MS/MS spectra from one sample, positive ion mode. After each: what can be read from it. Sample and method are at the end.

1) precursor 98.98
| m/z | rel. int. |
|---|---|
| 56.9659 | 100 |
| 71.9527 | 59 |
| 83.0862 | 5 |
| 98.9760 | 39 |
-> Reads as inorganic or metal-containing ion. It comes off at 35.3 min.

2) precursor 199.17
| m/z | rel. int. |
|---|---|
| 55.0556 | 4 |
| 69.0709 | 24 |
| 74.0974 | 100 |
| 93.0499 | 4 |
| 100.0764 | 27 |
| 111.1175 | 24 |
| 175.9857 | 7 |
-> Fragments with one fitting formula: 111.1175 C8H15+, 69.0709 C5H9+. It comes off at 35.3 min.

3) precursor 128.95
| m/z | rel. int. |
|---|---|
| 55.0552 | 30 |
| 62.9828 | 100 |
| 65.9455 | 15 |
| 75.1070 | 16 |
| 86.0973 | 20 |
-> Not annotated. It comes off at 35.8 min.

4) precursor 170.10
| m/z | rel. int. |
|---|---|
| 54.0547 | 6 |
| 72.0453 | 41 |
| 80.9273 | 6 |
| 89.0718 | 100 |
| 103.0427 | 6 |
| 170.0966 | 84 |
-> No confident match or formula. It comes off at 34.8 min.

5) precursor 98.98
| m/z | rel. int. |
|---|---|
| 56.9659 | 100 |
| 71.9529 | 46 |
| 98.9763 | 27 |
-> Reads as inorganic or metal-containing ion. It comes off at 35.1 min.

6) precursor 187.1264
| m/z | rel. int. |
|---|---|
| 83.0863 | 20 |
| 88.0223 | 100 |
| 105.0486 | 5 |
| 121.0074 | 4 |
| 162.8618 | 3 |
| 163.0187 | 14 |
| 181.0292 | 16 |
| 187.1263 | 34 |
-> Fragments with one fitting formula: 83.0863 C6H11+. It comes off at 35.0 min.

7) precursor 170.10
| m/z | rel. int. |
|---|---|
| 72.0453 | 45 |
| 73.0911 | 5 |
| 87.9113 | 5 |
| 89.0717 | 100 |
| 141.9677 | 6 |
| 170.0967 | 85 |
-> Not annotated. It comes off at 35.2 min.

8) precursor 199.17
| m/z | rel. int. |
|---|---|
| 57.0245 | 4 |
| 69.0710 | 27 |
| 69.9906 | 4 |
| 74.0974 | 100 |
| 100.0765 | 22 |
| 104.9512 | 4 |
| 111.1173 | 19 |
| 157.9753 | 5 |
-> Fragments with one fitting formula: 111.1173 C8H15+, 69.0710 C5H9+. It comes off at 34.9 min.

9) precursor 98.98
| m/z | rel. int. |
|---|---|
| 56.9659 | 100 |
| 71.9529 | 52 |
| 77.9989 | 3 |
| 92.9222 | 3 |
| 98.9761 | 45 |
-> Reads as inorganic or metal-containing ion. It comes off at 35.7 min.

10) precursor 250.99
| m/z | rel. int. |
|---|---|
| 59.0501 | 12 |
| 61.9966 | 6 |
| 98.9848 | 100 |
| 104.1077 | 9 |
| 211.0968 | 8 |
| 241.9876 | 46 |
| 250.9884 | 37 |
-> Reads as inorganic or metal-containing ion. It comes off at 35.3 min.

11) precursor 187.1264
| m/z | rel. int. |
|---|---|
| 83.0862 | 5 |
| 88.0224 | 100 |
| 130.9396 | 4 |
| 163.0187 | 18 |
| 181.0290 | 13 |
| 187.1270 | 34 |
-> Fragments with one fitting formula: 83.0862 C6H11+. It comes off at 35.4 min.

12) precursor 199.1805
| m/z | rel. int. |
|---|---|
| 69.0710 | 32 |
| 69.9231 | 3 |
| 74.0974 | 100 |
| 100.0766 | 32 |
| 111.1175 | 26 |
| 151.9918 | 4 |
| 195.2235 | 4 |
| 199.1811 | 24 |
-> Fragments with one fitting formula: 111.1175 C8H15+, 100.0766 C5H10NO+, 74.0974 C4H12N+, 69.0710 C5H9+. It comes off at 35.5 min.

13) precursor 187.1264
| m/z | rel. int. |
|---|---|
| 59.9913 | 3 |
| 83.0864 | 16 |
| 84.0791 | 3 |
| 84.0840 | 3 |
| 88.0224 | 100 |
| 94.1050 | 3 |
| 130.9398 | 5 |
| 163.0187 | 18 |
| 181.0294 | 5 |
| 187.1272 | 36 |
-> Fragments with one fitting formula: 83.0864 C6H11+. It comes off at 35.2 min.

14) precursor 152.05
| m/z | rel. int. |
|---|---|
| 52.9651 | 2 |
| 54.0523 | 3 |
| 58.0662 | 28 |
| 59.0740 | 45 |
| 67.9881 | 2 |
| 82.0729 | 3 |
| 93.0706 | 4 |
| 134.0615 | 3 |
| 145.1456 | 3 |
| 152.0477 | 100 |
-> Fragments with one fitting formula: 58.0662 C3H8N+. It comes off at 34.9 min.

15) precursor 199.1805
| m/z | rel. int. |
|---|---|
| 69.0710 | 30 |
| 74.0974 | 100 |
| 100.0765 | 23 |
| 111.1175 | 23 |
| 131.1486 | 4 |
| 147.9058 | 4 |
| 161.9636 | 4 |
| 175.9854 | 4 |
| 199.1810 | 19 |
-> Fragments with one fitting formula: 111.1175 C8H15+, 74.0974 C4H12N+, 69.0710 C5H9+. It comes off at 35.8 min.

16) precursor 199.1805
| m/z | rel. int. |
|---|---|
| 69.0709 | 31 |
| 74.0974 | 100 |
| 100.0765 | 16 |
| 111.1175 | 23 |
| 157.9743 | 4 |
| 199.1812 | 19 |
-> Fragments with one fitting formula: 111.1175 C8H15+, 100.0765 C5H10NO+, 74.0974 C4H12N+, 69.0709 C5H9+. It comes off at 34.8 min.

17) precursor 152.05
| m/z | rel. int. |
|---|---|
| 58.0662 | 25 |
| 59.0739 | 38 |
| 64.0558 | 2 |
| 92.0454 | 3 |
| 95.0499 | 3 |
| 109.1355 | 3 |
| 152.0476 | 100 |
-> Fragments with one fitting formula: 58.0662 C3H8N+. It comes off at 35.1 min.

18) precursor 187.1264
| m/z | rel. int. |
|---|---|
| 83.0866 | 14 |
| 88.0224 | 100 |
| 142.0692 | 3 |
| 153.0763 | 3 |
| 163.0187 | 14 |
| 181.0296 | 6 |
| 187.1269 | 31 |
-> Fragments with one fitting formula: 83.0866 C6H11+. It comes off at 35.6 min.

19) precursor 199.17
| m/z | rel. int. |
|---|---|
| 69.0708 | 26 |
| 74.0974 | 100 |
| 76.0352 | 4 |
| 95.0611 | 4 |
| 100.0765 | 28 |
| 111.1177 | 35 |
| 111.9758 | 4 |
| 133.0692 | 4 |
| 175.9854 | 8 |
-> Fragments with one fitting formula: 111.1177 C8H15+, 69.0708 C5H9+. It comes off at 35.6 min.

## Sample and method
Source: Bradyrhizobium
MS platform: Q Exactive
Preparation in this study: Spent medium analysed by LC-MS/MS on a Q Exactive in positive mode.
Run details: method: Q Exactive, positive mode, LC-MS/MS; strain: URHA0013; material: spent medium; treatment: bacterial isolate incubation in plant exudates
Data set: Avena isolates exudates uptake
